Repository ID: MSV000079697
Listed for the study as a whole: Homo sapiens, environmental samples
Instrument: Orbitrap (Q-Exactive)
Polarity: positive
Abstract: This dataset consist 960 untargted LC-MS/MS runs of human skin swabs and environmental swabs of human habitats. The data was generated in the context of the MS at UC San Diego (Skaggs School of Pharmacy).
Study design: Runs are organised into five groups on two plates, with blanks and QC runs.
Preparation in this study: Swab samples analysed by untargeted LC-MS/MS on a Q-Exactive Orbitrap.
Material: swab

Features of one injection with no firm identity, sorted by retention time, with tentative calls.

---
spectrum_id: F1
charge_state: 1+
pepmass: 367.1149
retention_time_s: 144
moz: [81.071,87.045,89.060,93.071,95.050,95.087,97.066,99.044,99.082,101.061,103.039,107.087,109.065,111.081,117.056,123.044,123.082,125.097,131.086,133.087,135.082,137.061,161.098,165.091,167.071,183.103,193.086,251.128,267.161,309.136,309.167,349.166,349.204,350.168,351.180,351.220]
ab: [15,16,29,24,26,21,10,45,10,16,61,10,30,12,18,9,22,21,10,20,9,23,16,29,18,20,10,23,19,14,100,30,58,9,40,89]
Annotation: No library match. Formula: undetermined. Small ions: 131.086 C10H11+, 111.081 C7H11O+, 109.065 C7H9O+, 103.039 C4H7O3+, 99.044 C5H7O2+, 89.060 C4H9O2+.

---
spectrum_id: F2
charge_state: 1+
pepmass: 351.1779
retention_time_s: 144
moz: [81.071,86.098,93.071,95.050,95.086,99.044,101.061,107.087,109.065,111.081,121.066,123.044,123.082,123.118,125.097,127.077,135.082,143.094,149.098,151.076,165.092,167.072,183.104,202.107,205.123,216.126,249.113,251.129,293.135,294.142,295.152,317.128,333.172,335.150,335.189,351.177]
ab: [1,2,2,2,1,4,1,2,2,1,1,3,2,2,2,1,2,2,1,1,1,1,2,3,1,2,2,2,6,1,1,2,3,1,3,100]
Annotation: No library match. Formula: undetermined. Small ions: 151.076 C9H11O2+, 109.065 C7H9O+, 99.044 C5H7O2+, 95.086 C7H11+.

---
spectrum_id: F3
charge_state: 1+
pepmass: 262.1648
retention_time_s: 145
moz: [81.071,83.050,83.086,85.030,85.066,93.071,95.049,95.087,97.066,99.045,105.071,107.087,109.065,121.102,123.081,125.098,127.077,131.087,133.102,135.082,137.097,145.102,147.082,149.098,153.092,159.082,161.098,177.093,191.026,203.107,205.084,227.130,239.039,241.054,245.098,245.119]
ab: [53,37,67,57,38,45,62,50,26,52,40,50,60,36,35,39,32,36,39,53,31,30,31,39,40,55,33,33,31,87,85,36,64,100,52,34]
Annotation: Ion formula probably C12H24NO5+.

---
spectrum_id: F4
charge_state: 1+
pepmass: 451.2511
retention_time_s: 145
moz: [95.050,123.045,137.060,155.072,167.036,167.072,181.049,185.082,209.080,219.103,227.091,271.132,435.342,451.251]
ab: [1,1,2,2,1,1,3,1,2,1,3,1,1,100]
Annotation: Ion formula probably C19H40NaO10+. This scan alone may not settle the call.

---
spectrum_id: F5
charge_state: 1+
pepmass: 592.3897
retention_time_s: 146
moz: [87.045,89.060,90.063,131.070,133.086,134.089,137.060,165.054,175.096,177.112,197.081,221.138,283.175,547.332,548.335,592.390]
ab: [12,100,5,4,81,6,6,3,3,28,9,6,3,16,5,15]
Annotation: C26H58NO13+; most likely C26H54O13 as [M+NH4]+. No structure assigned. Likely class: Organooxygen compounds. (p = 0.77).
Fragment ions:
  592.390 C26H58NO13+ (precursor)
  547.332 C24H51O13+ (loss of C2H7N)
  221.138 C10H21O5+
  197.081 C10H13O4+
  177.112 C8H17O4+
  137.060 C8H9O2+
  133.086 C6H13O3+
  131.070 C6H11O3+
  89.060 C4H9O2+
  87.045 C4H7O2+
Candidates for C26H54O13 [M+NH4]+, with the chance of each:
  CCOCCOCCOCCOCCOCCOCCOCCOCCOCCOCCOCCOCCO (43%)
  OCCOCCOCCOCCOCCOCCCCOCCOCCOCCOCCOCCOCCO (5%)
  none of these (52%)

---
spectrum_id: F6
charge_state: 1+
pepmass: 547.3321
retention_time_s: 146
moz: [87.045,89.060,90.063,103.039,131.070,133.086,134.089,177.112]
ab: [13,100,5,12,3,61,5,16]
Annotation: Likely dodecaethylene glycol, OCCOCCOCCOCCOCCOCCOCCOCCOCCOCCOCCOCCO (C24H50O13, [M+H]+). (p = 0.83).
Fragment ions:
  177.112 C8H17O4+ (*CCOCCOCCOCCO)
  133.086 C6H13O3+ (*CCOCCOCCO)
  103.039 C4H7O3+
  89.060 C4H9O2+ (*CCOCCO)
  87.045 C4H7O2+
Candidates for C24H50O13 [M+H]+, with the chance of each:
  dodecaethylene glycol, OCCOCCOCCOCCOCCOCCOCCOCCOCCOCCOCCOCCO (83%)
  none of these (17%)

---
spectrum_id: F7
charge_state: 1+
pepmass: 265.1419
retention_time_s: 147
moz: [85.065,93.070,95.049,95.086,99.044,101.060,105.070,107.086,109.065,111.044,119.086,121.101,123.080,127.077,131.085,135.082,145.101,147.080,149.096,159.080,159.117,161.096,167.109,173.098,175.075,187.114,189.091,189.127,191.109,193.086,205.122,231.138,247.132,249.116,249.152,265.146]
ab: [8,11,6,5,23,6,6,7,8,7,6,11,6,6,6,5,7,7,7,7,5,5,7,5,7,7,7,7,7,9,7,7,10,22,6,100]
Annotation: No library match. Formula: undetermined. Precursor loses H2O to 247.132, C2H4O2 to 205.122, C6H10O4 to 119.086. Small ions: 159.117 C12H15+, 145.101 C11H13+, 131.085 C10H11+, 123.080 C8H11O+, 121.101 C9H13+, 119.086 C9H11+, 111.044 C6H7O2+, 109.065 C7H9O+, 107.086 C8H11+, 105.070 C8H9+, 101.060 C5H9O2+, 99.044 C5H7O2+, 95.086 C7H11+, 95.049 C6H7O+, 93.070 C7H9+, 85.065 C5H9O+.

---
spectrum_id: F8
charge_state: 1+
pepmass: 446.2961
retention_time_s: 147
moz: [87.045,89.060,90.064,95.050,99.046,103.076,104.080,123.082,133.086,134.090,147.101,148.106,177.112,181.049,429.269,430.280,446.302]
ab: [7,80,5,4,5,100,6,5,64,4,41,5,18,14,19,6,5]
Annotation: Likely nonaethylene glycol monomethyl ether, COCCOCCOCCOCCOCCOCCOCCOCCOCCO (C19H40O10, [M+NH4]+). Likely class: Organooxygen compounds. (p = 0.72).
Fragment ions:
  429.269 C19H41O10+ (loss of NH3)
  181.049 C9H9O4+
  177.112 C8H17O4+
  147.101 C7H15O3+ (*CCOCCOCCOC)
  133.086 C6H13O3+
  103.076 C5H11O2+ (*CCOCCOC)
  89.060 C4H9O2+
Candidates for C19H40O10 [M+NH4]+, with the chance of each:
  nonaethylene glycol monomethyl ether, COCCOCCOCCOCCOCCOCCOCCOCCOCCO (72%)
  none of these (28%)

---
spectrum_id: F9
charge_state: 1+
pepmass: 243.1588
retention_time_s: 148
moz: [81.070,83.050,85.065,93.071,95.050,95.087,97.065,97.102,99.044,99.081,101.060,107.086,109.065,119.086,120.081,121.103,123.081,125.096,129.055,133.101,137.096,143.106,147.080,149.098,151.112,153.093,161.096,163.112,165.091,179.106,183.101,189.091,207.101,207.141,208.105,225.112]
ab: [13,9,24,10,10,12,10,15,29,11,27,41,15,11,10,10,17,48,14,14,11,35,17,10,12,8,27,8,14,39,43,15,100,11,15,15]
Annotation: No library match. Formula: undetermined. Precursor loses C6H10O4 to 97.102. Small ions: 137.096 C9H13O+, 129.055 C6H9O3+, 125.096 C8H13O+, 123.081 C8H11O+, 120.081 C8H10N+, 109.065 C7H9O+, 107.086 C8H11+, 101.060 C5H9O2+, 99.081 C6H11O+, 99.044 C5H7O2+, 97.102 C7H13+, 97.065 C6H9O+, 95.050 C6H7O+, 85.065 C5H9O+, 83.050 C5H7O+, 81.070 C6H9+.

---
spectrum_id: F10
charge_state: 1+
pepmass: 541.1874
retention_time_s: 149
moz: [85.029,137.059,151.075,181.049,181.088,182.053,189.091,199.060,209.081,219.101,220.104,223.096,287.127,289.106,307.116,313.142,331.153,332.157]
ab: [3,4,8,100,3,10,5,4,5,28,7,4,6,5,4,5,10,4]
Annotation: C23H34NaO13+; most likely C23H34O13 as [M+Na]+. No structure assigned. This scan alone may not settle the call. (p = 0.79).
Fragment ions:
  313.142 C17H22NaO4+
  289.106 C16H17O5+
  219.101 C13H15O3+
  209.081 C11H13O4+
  199.060 C9H11O5+
  189.091 C12H13O2+
  181.049 C9H9O4+
  151.075 C9H11O2+
  137.059 C8H9O2+

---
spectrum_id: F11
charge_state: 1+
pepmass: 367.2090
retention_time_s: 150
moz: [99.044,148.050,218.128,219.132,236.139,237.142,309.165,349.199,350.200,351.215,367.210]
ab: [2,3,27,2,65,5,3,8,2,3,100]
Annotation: [M+Na]+ of C18H32O6; a weak lead is delta14-9-PhytoF, CCC(O)C=CC(O)C1CC(O)C(CCCCCCCC(=O)O)O1 or something close to it. (p = 0.56).
Fragment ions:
  367.210 C18H32NaO6+ (precursor)
  349.199 C18H30NaO5+ (loss of H2O)
Candidates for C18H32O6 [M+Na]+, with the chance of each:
  delta14-9-PhytoF, CCC(O)C=CC(O)C1CC(O)C(CCCCCCCC(=O)O)O1 (14%)
  delta10-13-PhytoF, CCC1OC(C(O)C=CC(O)CCCCCCCC(=O)O)CC1O (6%)
  delta14-10-PhytoF, CCC(O)C=CC1OC(C(O)CCCCCCCC(=O)O)CC1O (6%)
  FA 18:2+4O, CCC(O)C1CC(O)C(C=CC(O)CCCCCCCC(=O)O)O1 (6%)
  CCC(O)C1CC(O)C(CC=CCC(O)CCCCCC(=O)O)O1 (5%)
  none of these (63%)

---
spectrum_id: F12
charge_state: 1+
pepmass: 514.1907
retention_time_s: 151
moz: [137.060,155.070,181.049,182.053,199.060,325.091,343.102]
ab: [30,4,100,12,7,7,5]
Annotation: [M+NH4]+ of C23H28O12; a weak lead is COc1cc(CO)ccc1OC1OC(COC(=O)c2cc(OC)c(O)c(OC)c2)C(O)C(O)C1O or something close to it. Likely class: Tannins. (p = 0.58).
Fragment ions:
  343.102 C15H19O9+
  325.091 C15H17O8+
  199.060 C9H11O5+
  181.049 C9H9O4+
  137.060 C8H9O2+
Candidates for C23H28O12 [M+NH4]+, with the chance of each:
  COc1cc(CO)ccc1OC1OC(COC(=O)c2cc(OC)c(O)c(OC)c2)C(O)C(O)C1O (58%)
  none of these (42%)

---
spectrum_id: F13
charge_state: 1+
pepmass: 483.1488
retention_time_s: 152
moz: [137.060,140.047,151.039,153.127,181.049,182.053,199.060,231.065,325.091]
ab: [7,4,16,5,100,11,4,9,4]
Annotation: [M+H]+ of C22H26O12; a weak lead is COc1cc(OC2OC(COC(=O)c3cc(OC)c(O)c(OC)c3)C(O)C(O)C2O)ccc1O or something close to it. (p = 0.51).
Fragment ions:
  231.065 C13H11O4+
  181.049 C9H9O4+
  153.127 C10H17O+
  151.039 C8H7O3+
  137.060 C8H9O2+
Candidates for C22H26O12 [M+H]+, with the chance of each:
  COc1cc(OC2OC(COC(=O)c3cc(OC)c(O)c(OC)c3)C(O)C(O)C2O)ccc1O (16%)
  4-Hydroxy-2-methoxyphenol 1-O-(6-O-syringoyl)glucoside, COc1cc(O)ccc1OC1OC(COC(=O)c2cc(OC)c(O)c(OC)c2)C(O)C(O)C1O (4%)
  none of these (80%)

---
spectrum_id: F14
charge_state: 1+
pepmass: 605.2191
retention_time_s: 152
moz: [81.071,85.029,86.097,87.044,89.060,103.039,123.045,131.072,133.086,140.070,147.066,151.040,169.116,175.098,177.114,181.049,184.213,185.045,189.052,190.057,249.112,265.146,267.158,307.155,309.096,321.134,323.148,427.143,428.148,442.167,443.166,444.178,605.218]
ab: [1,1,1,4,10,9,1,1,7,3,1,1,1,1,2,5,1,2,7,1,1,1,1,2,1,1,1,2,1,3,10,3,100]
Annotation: [M+Na]+ of C28H38O13; a weak lead is Tortoside B (Manglieside E), COc1cc(C2OCC(Cc3cc(OC)c(OC4OC(CO)C(O)C(O)C4O)c(OC)c3)C2CO)cc(OC)c1O or something close to it. This scan alone may not settle the call. (p = 0.50).
Fragment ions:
  605.218 C28H38NaO13+ (precursor)
  443.166 C22H28NaO8+
  427.143 C14H28NaO13+
  323.148 C17H23O6+
  321.134 C17H21O6+
  307.155 C17H23O5+
  267.158 C15H23O4+
  249.112 C14H17O4+
  189.052 C9H10NaO3+
  185.045 C8H9O5+
  181.049 C9H9O4+
  151.040 C8H7O3+
  133.086 C6H13O3+
  123.045 C7H7O2+
  103.039 C4H7O3+
  89.060 C4H9O2+
  87.044 C4H7O2+
Candidates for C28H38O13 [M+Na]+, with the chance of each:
  Tortoside B (Manglieside E), COc1cc(C2OCC(Cc3cc(OC)c(OC4OC(CO)C(O)C(O)C4O)c(OC)c3)C2CO)cc(OC)c1O (15%)
  5,5'-Dimethoxylariciresinol 4-O-glucoside, COc1cc(CC2COC(c3cc(OC)c(OC4OC(CO)C(O)C(O)C4O)c(OC)c3)C2CO)cc(OC)c1O (11%)
  COc1cc(C2CC(CO)C(Cc3cc(OC)c(OC4OC(CO)C(O)C(O)C4O)c(OC)c3)O2)cc(OC)c1O (4%)
  none of these (70%)

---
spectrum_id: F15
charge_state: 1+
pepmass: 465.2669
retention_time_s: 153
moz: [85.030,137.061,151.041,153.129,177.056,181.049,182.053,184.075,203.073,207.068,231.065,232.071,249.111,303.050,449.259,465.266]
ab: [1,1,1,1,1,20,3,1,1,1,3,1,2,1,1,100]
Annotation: C20H42NaO10+; most likely C20H42O10 as [M+Na]+. No structure assigned. Likely class: Organooxygen compounds. Another ion of the same compound would help confirm this. (p = 0.86).
Fragment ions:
  465.266 C20H42NaO10+ (precursor)
  249.111 C14H17O4+
  181.049 C9H9O4+
